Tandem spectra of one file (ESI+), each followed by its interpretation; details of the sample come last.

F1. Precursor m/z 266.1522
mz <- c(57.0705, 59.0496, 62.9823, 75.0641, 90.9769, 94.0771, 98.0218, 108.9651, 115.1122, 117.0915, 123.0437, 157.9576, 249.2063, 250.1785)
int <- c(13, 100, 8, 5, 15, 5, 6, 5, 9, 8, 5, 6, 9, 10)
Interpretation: Best ion formula, uncertain: C13H25KNO2+. This ion alone may not settle the call. (p = 0.57). Observed at 4.0 min.
Peak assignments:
  m/z 57.0705 C4H9+
  m/z 59.0496 C3H7O+
  m/z 115.1122 C7H15O+
  m/z 117.0915 C6H13O2+

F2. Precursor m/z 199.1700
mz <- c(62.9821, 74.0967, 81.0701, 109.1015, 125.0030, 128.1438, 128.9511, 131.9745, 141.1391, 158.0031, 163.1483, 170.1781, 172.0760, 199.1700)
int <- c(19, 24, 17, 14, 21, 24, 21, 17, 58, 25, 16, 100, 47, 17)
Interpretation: Best ion formula, uncertain: C12H23O2+. A better scan would help confirm this. Some main peaks are unassigned, so the spectrum may be mixed. Observed at 4.4 min.

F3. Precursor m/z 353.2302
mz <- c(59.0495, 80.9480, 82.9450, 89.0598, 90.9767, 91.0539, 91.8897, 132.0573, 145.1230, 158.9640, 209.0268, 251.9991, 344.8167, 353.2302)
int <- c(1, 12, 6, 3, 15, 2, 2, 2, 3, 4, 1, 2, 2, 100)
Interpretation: Best ion formula, uncertain: C18H34NaO5+. A better scan would help confirm this. Observed at 4.1 min.

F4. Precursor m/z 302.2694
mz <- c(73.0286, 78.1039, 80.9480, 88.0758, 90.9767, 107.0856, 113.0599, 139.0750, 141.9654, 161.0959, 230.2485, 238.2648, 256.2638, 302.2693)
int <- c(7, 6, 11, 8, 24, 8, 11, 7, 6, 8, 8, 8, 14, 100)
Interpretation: Best ion formula, uncertain: C17H36NO3+. A better scan would help confirm this. Observed at 4.3 min.

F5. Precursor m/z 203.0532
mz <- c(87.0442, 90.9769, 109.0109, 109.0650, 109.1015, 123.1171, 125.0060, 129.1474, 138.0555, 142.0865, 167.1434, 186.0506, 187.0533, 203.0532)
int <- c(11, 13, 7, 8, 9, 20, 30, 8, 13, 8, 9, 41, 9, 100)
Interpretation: [M+H]+ of C12H10OS: Diphenylsulfoxide, [O-][S+](c1ccccc1)c1ccccc1. Observed at 3.7 min.

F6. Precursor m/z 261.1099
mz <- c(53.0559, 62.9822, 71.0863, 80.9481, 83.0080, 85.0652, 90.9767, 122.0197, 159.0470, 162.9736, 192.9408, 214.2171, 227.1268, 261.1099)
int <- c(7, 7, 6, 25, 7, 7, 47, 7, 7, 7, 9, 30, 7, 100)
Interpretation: Composition C13H18NaO4+; not identified further. This ion alone may not settle the call. Some main peaks are unassigned, so the spectrum may be mixed. Observed at 3.8 min.

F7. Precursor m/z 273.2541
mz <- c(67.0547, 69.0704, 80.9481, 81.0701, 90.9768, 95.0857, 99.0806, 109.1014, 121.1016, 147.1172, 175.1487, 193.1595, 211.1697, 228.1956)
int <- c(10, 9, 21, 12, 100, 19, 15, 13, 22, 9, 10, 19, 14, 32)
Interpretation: Neutral losses: C2H7N to 228.1956. Small ions: 109.1014 C8H13+, 99.0806 C6H11O+, 95.0857 C7H11+, 81.0701 C6H9+, 69.0704 C5H9+, 67.0547 C5H7+. Observed at 4.0 min.

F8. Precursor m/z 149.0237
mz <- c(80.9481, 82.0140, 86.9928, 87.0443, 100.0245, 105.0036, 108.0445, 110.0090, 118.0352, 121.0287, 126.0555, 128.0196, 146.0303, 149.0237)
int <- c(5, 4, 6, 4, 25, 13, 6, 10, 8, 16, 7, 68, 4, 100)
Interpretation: Best ion formula, uncertain: C8H5O3+. May be an in-source fragment. Observed at 4.4 min.

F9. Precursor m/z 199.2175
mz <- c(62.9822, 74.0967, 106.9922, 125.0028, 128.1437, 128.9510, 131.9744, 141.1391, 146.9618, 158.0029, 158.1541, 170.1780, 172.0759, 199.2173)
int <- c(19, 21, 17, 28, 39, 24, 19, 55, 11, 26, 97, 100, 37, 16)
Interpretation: Small ions: 141.1391 C8H17N2+, 128.1437 C8H18N+, 74.0967 C4H12N+. Observed at 4.0 min.

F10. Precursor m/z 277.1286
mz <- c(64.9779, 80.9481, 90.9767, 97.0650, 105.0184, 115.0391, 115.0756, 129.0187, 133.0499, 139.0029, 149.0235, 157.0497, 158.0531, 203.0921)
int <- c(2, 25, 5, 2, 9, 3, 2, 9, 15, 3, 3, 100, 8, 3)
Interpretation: [M+H]+ of C12H20O7, probably Triethyl citrate, CCOC(=O)CC(O)(CC(=O)OCC)C(=O)OCC. Likely class: Carboxylic acids and derivatives. (p = 0.85). Observed at 3.6 min.
Structure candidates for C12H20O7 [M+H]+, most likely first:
  Triethyl citrate, CCOC(=O)CC(O)(CC(=O)OCC)C(=O)OCC: 0.85
  something else: 0.15
Peak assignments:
  m/z 105.0184 C3H5O4+
  m/z 129.0187 C5H5O4+
  m/z 133.0499 C5H9O4+
  m/z 157.0497 C7H9O4+

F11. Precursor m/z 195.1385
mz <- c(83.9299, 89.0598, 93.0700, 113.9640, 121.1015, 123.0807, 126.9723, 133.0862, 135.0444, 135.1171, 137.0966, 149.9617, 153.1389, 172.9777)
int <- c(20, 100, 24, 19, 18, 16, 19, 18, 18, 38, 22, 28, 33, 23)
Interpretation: Ion C12H19O2+, likely [M+H]+ of C12H18O2; structure open. (p = 0.83). Observed at 3.5 min.
Structure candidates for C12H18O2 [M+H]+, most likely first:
  C=C(C)C1CC=C(C)C(OC(C)=O)C1: 0.12
  something else: 0.88
Peak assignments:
  m/z 93.0700 C7H9+
  m/z 121.1015 C9H13+ loss of C3H6O2
  m/z 123.0807 C8H11O+ loss of C4H8O
  m/z 135.1171 C10H15+ loss of C2H4O2
  m/z 137.0966 C9H13O+ loss of C3H6O

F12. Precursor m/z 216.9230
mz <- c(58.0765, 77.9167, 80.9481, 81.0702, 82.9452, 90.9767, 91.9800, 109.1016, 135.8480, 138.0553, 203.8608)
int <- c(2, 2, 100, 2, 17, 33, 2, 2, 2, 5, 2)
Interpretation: Probably not a sample metabolite as such: salt cluster ion, C2O2ClF3Na3+. (p = 0.97). Observed at 3.9 min.

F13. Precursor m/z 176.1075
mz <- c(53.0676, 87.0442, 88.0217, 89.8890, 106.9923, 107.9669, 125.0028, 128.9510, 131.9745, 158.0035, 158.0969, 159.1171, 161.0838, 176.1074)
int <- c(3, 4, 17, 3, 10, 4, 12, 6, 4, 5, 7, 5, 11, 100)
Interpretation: Composition C11H14NO+; not identified further. A better scan would help confirm this. Observed at 3.6 min.

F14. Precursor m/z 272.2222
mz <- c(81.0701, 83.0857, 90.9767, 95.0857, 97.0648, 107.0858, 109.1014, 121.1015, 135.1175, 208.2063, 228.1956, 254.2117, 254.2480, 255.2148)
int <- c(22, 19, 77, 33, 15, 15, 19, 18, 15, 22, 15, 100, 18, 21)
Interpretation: Ion C15H30NO3+, likely [M+H]+ of C15H29NO3; structure open. (p = 0.80). Observed at 4.3 min.
Peak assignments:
  m/z 81.0701 C6H9+
  m/z 83.0857 C6H11+
  m/z 95.0857 C7H11+
  m/z 97.0648 C6H9O+
  m/z 107.0858 C8H11+
  m/z 109.1014 C8H13+
  m/z 121.1015 C9H13+
  m/z 135.1175 C10H15+
  m/z 208.2063 C14H26N+ loss of CH2O2 + H2O
  m/z 228.1956 C13H26NO2+ loss of C2H4O
  m/z 254.2117 C15H28NO2+ loss of H2O

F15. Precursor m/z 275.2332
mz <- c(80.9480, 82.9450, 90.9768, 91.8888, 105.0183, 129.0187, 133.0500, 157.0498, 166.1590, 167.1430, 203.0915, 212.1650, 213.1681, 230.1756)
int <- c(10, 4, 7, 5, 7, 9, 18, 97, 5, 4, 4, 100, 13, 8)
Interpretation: Unknown. Observed at 3.5 min.

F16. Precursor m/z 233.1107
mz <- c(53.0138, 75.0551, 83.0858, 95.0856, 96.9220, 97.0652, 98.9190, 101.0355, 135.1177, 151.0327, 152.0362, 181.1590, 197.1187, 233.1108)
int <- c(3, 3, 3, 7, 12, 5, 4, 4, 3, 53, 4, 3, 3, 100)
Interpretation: Ion C13H17N2S+, likely [M+H]+ of C13H16N2S; structure open. (p = 0.87). Observed at 3.6 min.
Peak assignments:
  m/z 53.0138 C2HN2+
  m/z 83.0858 C6H11+
  m/z 95.0856 C7H11+
  m/z 135.1177 C10H15+ loss of C3H2N2S
  m/z 151.0327 C7H7N2S+ loss of C6H10
  m/z 233.1108 precursor

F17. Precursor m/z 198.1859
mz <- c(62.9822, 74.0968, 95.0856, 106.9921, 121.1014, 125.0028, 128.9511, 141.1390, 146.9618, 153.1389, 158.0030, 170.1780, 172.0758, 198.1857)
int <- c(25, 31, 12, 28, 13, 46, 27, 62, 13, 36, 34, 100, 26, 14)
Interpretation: Best ion formula, uncertain: C12H24NO+. This spectrum alone may not be enough to confirm it. Some main peaks are unassigned, so the spectrum may be mixed. Observed at 3.8 min.

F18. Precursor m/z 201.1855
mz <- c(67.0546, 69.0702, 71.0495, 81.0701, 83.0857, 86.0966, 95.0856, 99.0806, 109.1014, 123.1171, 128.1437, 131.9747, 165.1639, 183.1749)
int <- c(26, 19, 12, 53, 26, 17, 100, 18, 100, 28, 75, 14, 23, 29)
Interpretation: Neutral losses: H2O to 183.1749, 2 H2O to 165.1639. Small ions: 128.1437 C8H18N+, 99.0806 C6H11O+, 83.0857 C6H11+, 71.0495 C4H7O+, 69.0702 C5H9+. Observed at 4.2 min.

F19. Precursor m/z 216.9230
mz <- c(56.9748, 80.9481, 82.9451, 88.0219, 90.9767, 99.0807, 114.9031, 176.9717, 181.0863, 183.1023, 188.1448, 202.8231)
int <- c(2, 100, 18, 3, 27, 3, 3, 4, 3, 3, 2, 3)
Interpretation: Probably not a sample metabolite as such: salt cluster ion, C2O2ClF3Na3+. (p = 0.97). Observed at 3.4 min.

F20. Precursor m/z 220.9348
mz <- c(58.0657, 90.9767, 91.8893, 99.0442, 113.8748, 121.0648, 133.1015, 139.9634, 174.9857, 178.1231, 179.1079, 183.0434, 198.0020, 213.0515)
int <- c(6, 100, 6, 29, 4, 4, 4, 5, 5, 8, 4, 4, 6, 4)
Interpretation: Likely inorganic or metal-containing ion. (p = 0.80). Observed at 4.0 min.

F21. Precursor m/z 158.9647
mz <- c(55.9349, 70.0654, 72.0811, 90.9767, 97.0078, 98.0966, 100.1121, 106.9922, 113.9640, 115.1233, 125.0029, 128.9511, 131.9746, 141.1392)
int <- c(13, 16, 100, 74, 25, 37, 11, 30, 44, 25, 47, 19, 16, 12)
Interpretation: No confident match or formula. Observed at 3.9 min.

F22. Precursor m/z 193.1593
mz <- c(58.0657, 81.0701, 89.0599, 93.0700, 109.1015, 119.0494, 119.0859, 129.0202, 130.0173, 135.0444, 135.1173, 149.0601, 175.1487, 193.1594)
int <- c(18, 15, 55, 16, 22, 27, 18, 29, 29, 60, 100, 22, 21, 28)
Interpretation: Best ion formula, uncertain: C13H21O+. May be an in-source fragment. Observed at 4.2 min.

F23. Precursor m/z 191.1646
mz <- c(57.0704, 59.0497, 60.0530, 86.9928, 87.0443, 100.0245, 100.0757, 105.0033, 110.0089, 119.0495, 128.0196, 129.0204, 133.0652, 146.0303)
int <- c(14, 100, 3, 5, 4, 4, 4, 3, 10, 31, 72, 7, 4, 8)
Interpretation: Ion C10H23O3+, likely [M+H]+ of C10H22O3; structure open. Likely class: Organooxygen compounds. (p = 0.89). Observed at 3.5 min.
Structure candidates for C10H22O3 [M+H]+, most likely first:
  1-(1-butoxypropan-2-yloxy)propan-2-ol, CCCCOCC(C)OCC(C)O: 0.27
  2-(2-butoxypropoxy)propan-1-ol, CCCCOC(C)COC(C)CO: 0.05
  3-(3-butoxypropoxy)propan-1-ol, CCCCOCCCOCCCO (in silico): 0.03
  1-(2-butoxypropoxy)propan-2-ol, CCCCOC(C)COCC(C)O: 0.03
  something else: 0.62
Peak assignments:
  m/z 57.0704 C4H9+
  m/z 59.0497 C3H7O+

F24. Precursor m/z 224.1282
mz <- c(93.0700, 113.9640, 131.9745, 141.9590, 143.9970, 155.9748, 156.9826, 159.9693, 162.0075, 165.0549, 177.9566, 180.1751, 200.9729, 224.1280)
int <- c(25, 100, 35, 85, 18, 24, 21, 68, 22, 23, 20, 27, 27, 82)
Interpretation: Best ion formula, uncertain: C12H18NO3+. This spectrum alone may not be enough to confirm it. Some main peaks are unassigned, so the spectrum may be mixed. Observed at 4.1 min.

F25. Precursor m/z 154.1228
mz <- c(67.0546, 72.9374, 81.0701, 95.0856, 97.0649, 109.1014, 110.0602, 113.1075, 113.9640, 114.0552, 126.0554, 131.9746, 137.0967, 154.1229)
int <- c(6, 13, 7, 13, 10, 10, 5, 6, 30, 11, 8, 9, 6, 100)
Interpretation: Best ion formula, uncertain: C9H16NO+. A better scan would help confirm this. Observed at 3.9 min.

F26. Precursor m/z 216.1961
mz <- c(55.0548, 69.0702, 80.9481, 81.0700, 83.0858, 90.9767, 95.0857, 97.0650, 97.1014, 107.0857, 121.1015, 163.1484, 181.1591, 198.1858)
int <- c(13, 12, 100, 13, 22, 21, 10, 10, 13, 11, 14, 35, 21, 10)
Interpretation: Composition C12H26NO2+; not identified further. (p = 1.00). Observed at 3.6 min.
Peak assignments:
  m/z 55.0548 C4H7+
  m/z 69.0702 C5H9+
  m/z 81.0700 C6H9+
  m/z 83.0858 C6H11+
  m/z 95.0857 C7H11+
  m/z 97.0650 C6H9O+
  m/z 97.1014 C7H13+
  m/z 107.0857 C8H11+
  m/z 121.1015 C9H13+ loss of C3H13NO2
  m/z 163.1484 C12H19+ loss of 2 H2O + NH3
  m/z 181.1591 C12H21O+ loss of H2O + NH3
  m/z 198.1858 C12H24NO+ loss of H2O

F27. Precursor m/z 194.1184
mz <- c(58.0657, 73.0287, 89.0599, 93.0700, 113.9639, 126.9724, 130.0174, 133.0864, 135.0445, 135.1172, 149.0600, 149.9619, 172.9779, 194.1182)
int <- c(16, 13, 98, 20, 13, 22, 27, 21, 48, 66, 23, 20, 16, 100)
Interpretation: Best ion formula, uncertain: C11H16NO2+. This spectrum alone may not be enough to confirm it. (p = 0.58). Observed at 3.9 min.
Structure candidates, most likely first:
  (3-carboxyphenyl)methyl-trimethylazanium, C[N+](C)(C)Cc1cccc(C(=O)O)c1 as [M]+: 0.18
  (4-carboxyphenyl)methyl-trimethylazanium, C[N+](C)(C)Cc1ccc(C(=O)O)cc1 as [M]+: 0.09
  1,3-Benzodioxolylbutanamine, CCC(N)Cc1ccc2c(c1)OCO2 as [M+H]+: 0.04
  something else: 0.69
Peak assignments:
  m/z 58.0657 C3H8N+
  m/z 73.0287 C3H5O2+
  m/z 93.0700 C7H9+
  m/z 135.0445 C8H7O2+ loss of C3H9N
  m/z 135.1172 C10H15+ loss of CHNO2
  m/z 149.0600 C9H9O2+ loss of C2H7N
  m/z 194.1182 precursor

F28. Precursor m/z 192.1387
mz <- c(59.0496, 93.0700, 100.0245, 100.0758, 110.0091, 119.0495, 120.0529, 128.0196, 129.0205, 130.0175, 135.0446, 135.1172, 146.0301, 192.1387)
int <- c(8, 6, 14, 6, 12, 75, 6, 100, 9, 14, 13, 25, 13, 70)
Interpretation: Best ion formula, uncertain: C12H18NO+. Observed at 3.9 min.

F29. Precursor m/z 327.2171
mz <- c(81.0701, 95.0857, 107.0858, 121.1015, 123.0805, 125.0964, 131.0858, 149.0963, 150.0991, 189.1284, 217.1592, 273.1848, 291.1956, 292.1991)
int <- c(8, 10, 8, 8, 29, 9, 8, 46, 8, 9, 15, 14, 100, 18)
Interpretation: Ion C18H31O5+, likely [M+H]+ of C18H30O5; structure open. (p = 0.81). Observed at 3.5 min.
Peak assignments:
  m/z 81.0701 C6H9+
  m/z 95.0857 C7H11+
  m/z 107.0858 C8H11+
  m/z 121.1015 C9H13+
  m/z 123.0805 C8H11O+
  m/z 125.0964 C8H13O+
  m/z 131.0858 C10H11+
  m/z 149.0963 C10H13O+
  m/z 217.1592 C15H21O+
  m/z 273.1848 C18H25O2+ loss of 3 H2O
  m/z 291.1956 C18H27O3+ loss of 2 H2O

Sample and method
MS platform: Q Exactive
Study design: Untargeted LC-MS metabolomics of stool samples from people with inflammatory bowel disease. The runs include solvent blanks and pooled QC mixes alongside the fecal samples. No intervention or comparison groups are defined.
Run type: blank
Title: IBD Stool Samples Metabolomics
Keywords: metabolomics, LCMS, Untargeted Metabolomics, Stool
